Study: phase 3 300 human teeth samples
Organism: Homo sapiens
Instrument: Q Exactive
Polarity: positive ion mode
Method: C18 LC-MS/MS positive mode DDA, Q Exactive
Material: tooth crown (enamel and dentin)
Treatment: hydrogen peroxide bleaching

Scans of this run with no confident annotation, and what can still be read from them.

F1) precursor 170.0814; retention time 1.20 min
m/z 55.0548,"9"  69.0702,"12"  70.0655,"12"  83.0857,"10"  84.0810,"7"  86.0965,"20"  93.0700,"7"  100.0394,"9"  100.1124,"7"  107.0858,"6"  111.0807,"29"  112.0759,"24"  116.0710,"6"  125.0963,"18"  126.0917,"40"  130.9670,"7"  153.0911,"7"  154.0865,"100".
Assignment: Composition C8H12NO3+; not identified further. Confidence 0.99.
Annotated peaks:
  55.0548 C4H7+
  69.0702 C5H9+
  70.0655 C4H8N+
  83.0857 C6H11+ (C2HNO3 lost)
  84.0810 C5H10N+ (C3H2O3 lost)
  86.0965 C5H12N+ (C3O3 lost)
  93.0700 C7H9+ (CH3NO3 lost)
  100.0394 C4H6NO2+ (C4H6O lost)
  111.0807 C7H11O+ (CHNO2 lost)
  112.0759 C6H10NO+ (C2H2O2 lost)
  116.0710 C5H10NO2+ (C3H2O lost)
  126.0917 C7H12NO+ (CO2 lost)

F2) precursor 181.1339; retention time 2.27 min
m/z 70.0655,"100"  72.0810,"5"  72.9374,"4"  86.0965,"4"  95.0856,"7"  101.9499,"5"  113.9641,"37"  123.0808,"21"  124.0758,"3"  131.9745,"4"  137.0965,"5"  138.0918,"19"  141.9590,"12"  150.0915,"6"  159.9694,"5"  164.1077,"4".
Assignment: Best ion formula, uncertain: C10H17N2O+. Confidence 0.75.
Annotated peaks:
  70.0655 C4H8N+
  72.0810 C4H10N+
  86.0965 C5H12N+ (C5H5NO lost)
  95.0856 C7H11+ (C3H6N2O lost)
  123.0808 C8H11O+ (C2H6N2 lost)
  137.0965 C9H13O+ (CH4N2 lost)
  138.0918 C8H12NO+ (C2H5N lost)
  150.0915 C9H12NO+ (CH5N lost)

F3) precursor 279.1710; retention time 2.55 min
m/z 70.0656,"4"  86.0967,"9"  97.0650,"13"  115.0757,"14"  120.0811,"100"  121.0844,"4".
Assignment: Tentatively H-Phe-Leu-OH, CC(C)CC(NC(=O)C(N)Cc1ccccc1)C(=O)O or a related isomer (C15H22N2O3, [M+H]+). Confidence 0.52.
Annotated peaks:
  70.0656 C4H8N+
  86.0967 C5H12N+
  97.0650 C6H9O+
  115.0757 C6H11O2+
  120.0811 C8H10N+

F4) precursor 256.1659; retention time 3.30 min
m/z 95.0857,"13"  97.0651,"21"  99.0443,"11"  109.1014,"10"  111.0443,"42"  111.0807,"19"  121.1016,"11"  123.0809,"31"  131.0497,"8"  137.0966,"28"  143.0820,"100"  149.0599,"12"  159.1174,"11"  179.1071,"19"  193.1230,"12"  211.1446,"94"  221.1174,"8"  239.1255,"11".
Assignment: Best ion formula, uncertain: C12H22N3O3+. Confidence 0.51.
Annotated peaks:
  95.0857 C7H11+
  97.0651 C6H9O+
  99.0443 C5H7O2+
  109.1014 C8H13+
  111.0443 C6H7O2+
  111.0807 C7H11O+
  121.1016 C9H13+
  123.0809 C8H11O+
  131.0497 C9H7O+
  137.0966 C9H13O+
  143.0820 C6H11N2O2+
  149.0599 C9H9O2+
  179.1071 C11H15O2+ (CH7N3O lost)
  211.1446 C11H19N2O2+ (CH3NO lost)

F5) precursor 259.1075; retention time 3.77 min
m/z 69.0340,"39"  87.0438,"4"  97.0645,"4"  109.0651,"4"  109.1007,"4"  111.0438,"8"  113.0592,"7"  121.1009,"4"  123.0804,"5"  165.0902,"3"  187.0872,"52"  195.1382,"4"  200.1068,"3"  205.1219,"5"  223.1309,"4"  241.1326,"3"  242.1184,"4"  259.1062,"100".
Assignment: Candidate ion formulas, none certain: C14H15N2O3+, score 0.77. If C14H15N2O3+: fragment formulas: 200.1068 C13H14NO+, 187.0872 C11H11N2O+, 123.0804 C8H11O+, 113.0592 C6H9O2+, 111.0438 C6H7O2+, 109.0651 C7H9O+, 97.0645 C6H9O+, 87.0438 C4H7O2+, 69.0340 C4H5O+. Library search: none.

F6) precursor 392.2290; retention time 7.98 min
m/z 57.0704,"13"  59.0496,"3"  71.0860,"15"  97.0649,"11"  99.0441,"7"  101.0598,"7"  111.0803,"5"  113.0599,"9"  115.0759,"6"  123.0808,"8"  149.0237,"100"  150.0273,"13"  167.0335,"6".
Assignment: Best ion formula, uncertain: C18H34NO8+. Confidence 0.76.
Annotated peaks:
  57.0704 C4H9+
  71.0860 C5H11+
  97.0649 C6H9O+
  99.0441 C5H7O2+
  101.0598 C5H9O2+
  111.0803 C7H11O+
  113.0599 C6H9O2+
  115.0759 C6H11O2+
  123.0808 C8H11O+
  149.0237 C8H5O3+
  167.0335 C8H7O4+
